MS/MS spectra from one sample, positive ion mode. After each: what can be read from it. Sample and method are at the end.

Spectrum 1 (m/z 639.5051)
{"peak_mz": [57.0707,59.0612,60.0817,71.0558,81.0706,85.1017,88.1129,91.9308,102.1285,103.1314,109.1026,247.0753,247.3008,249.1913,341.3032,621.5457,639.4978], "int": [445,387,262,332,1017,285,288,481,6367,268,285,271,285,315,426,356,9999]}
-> Low-mass fragments fit 102.1285 C6H16N+, 81.0706 C6H9+, 57.0707 C4H9+. Formula: undetermined. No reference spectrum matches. Retention 13.2 min.

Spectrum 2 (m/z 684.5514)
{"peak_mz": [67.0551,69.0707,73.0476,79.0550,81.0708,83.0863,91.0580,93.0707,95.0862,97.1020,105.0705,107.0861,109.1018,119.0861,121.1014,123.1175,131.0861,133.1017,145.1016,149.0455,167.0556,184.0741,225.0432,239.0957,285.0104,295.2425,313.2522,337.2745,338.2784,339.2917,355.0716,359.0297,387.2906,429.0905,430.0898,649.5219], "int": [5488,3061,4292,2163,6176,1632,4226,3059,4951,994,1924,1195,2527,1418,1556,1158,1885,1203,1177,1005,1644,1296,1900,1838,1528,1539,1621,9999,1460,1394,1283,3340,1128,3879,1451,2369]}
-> Neutral losses: H2O + NH3 to 649.5219. Ion C43H74NO5+, likely [M+NH4]+ of C43H70O5; structure open. Likely class: Glycerolipids. Retention 13.2 min.

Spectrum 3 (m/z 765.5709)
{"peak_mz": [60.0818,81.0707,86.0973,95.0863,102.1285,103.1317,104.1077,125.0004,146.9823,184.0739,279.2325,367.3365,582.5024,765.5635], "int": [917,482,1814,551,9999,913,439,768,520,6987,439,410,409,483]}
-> Low-mass fragments fit 102.1285 C6H16N+, 86.0973 C5H12N+, 60.0818 C3H10N+. Formula: undetermined. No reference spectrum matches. Retention 13.3 min.

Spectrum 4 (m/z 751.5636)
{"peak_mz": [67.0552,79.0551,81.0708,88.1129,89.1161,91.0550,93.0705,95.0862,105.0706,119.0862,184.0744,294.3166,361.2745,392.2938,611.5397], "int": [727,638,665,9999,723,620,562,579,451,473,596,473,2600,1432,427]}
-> Low-mass fragments fit 88.1129 C5H14N+, 81.0708 C6H9+, 67.0552 C5H7+. Formula: undetermined. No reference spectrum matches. Retention 13.5 min.

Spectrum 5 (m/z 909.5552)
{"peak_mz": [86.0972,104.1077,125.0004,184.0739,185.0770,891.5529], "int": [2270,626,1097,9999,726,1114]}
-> Neutral losses: H2O to 891.5529. Low-mass fragments fit 104.1077 C5H14NO+, 86.0972 C5H12N+. Formula: undetermined. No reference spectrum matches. Retention 13.5 min.

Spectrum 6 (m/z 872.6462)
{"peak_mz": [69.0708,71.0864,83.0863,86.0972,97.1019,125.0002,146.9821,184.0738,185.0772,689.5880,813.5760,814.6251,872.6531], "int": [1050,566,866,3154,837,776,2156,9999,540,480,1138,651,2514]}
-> Neutral losses: C3H9N to 813.5760. Tentative composition C50H92NNaO7P+. Another ion of the same compound would help confirm this. Retention 13.9 min.

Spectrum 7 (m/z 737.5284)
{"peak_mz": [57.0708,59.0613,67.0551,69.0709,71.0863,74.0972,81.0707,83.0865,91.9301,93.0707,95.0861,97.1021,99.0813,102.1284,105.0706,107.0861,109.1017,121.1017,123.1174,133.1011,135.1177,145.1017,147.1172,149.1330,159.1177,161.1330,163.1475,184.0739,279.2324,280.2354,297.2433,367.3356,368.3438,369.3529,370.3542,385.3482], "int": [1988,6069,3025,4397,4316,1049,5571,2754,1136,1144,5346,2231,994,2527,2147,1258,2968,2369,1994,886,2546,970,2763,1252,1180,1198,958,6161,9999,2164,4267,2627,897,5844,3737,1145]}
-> Low-mass fragments fit 95.0861 C7H11+, 81.0707 C6H9+, 59.0613 C2H7N2+. Formula: undetermined. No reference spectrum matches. Retention 14.1 min.

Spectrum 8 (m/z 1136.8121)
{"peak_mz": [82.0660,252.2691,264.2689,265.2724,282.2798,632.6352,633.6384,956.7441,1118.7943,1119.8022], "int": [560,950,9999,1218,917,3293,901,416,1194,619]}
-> Ion C60H114NO18+, likely [M+H]+ of C60H113NO18; structure open. Likely class: Sphingolipids. Retention 14.1 min.
Ranked candidates for C60H113NO18 [M+H]+: CCCCCCCCCCCCCC=CC(O)C(COC1OC(CO)C(OC2OC(CO)C(OC3OC(CO)C(O)C(O)C3O)C(O)C2O)C(O)C1O)NC(=O)CCCCCCCCCCCCCCCCCCCCCCC 0.22; CCCCCCCCCCCCCC=CC(O)C(COC1OC(CO)C(O)C(OC2OC(CO)C(O)C(O)C2O)C1OC1OC(CO)C(O)C(O)C1O)NC(=O)CCCCCCCCCCCCCCCCCCCCCCC 0.11; CCCCCCCCCCCCCC=CC(O)C(COC1OC(COC2OC(CO)C(OC3OC(CO)C(O)C(O)C3O)C(O)C2O)C(O)C(O)C1O)NC(=O)CCCCCCCCCCCCCCCCCCCCCCC 0.09; iGb3Cer d18:1/24:0, CCCCCCCCCCCCCC=CC(O)C(COC1OC(CO)C(OC2OC(CO)C(O)C(OC3OC(CO)C(O)C(O)C3O)C2O)C(O)C1O)NC(=O)CCCCCCCCCCCCCCCCCCCCCCC 0.08; none of these 0.50

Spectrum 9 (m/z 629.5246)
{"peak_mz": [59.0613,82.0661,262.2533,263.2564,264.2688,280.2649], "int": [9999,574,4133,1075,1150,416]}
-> Tentative composition C39H69N2O4+. Another ion of the same compound would help confirm this. Retention 14.1 min.

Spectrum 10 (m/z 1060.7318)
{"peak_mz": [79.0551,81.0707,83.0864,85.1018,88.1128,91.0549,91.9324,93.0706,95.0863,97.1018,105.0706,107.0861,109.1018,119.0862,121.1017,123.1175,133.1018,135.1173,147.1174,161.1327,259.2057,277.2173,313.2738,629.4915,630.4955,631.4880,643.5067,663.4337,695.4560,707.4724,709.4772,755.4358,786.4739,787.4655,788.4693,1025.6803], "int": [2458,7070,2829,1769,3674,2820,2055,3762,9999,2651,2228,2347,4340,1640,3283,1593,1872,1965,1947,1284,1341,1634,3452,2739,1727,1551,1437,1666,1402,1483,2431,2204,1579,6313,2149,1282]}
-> Low-mass fragments fit 109.1018 C8H13+, 95.0863 C7H11+, 81.0707 C6H9+. Formula: undetermined. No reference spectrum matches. Retention 14.2 min.

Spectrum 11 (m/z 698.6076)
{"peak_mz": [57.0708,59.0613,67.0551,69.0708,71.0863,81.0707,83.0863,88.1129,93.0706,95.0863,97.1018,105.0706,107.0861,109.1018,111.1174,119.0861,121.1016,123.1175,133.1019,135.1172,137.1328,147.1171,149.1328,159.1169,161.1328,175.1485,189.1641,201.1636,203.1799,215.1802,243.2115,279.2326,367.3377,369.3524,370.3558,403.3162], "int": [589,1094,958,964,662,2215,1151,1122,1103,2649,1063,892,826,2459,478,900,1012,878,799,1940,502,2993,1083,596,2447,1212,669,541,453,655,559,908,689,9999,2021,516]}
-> Assigned ions: 369.3524 C27H45+, 147.1171 C11H15+, 109.1018 C8H13+, 95.0863 C7H11+. Ion C45H80NO4+, likely [M+NH4]+ of C45H76O4; structure open. Retention 14.6 min.

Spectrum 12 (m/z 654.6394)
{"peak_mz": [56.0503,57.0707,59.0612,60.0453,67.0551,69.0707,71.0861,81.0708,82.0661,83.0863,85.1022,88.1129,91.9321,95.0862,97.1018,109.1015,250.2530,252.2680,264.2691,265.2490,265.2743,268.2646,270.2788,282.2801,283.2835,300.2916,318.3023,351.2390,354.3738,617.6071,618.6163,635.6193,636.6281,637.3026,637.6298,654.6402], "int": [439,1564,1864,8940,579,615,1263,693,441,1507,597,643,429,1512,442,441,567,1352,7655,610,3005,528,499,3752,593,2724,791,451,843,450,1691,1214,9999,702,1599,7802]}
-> A weak lead: Cer 41:0;O3, C41H83NO4, [M+H]+. Retention 14.6 min.

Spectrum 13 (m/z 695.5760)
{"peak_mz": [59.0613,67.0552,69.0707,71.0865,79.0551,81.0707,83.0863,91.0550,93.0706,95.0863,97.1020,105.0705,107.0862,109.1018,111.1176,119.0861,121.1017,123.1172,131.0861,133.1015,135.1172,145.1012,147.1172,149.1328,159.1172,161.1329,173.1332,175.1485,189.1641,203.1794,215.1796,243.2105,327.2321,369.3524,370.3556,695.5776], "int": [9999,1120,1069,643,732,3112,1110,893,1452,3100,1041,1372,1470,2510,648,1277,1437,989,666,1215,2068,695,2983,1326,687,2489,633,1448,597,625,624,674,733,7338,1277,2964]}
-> Low-mass fragments fit 95.0863 C7H11+, 81.0707 C6H9+, 59.0613 C2H7N2+. Formula: undetermined. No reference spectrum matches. Retention 14.9 min.

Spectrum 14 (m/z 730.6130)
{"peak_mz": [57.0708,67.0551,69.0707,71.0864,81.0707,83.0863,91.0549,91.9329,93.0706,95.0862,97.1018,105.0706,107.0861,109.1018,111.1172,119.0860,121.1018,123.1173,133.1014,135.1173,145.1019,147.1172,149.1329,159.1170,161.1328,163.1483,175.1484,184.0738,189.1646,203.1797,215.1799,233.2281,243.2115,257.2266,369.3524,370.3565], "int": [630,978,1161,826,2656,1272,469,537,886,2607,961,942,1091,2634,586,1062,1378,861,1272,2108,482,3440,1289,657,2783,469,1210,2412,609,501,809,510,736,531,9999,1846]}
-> Fragment formulas: 369.3524 C27H45+, 161.1328 C12H17+, 147.1172 C11H15+, 81.0707 C6H9+. A weak lead: CE 22:6;O, C49H76O3, [M+NH4]+. Retention 14.9 min.

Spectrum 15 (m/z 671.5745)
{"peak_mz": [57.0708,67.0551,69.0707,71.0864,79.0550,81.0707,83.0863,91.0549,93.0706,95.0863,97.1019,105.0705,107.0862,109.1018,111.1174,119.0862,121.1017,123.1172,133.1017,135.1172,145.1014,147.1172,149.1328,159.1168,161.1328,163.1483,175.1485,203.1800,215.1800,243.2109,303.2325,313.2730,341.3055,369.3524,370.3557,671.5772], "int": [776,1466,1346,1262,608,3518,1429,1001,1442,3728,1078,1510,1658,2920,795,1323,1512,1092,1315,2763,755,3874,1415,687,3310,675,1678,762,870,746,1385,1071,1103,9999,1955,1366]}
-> A weak lead: CE 20:5, C47H74O2, [M+H]+. Retention 15.0 min.

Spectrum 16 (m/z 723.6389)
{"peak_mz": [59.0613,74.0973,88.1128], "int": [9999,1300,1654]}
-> Low-mass fragments fit 88.1128 C5H14N+, 74.0973 C4H12N+, 59.0613 C2H7N2+. Ranked ion formulas (unconfirmed): C47H83N2O3+ (86% of fragment height). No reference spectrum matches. Retention 15.1 min.

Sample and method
Source: Homo sapiens
MS platform: Q-Exactive
Preparation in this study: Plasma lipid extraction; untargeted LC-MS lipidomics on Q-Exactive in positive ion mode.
Material: plasma
Clinical group: normal control
Method: positive mode LC-MS, Q-Exactive
Data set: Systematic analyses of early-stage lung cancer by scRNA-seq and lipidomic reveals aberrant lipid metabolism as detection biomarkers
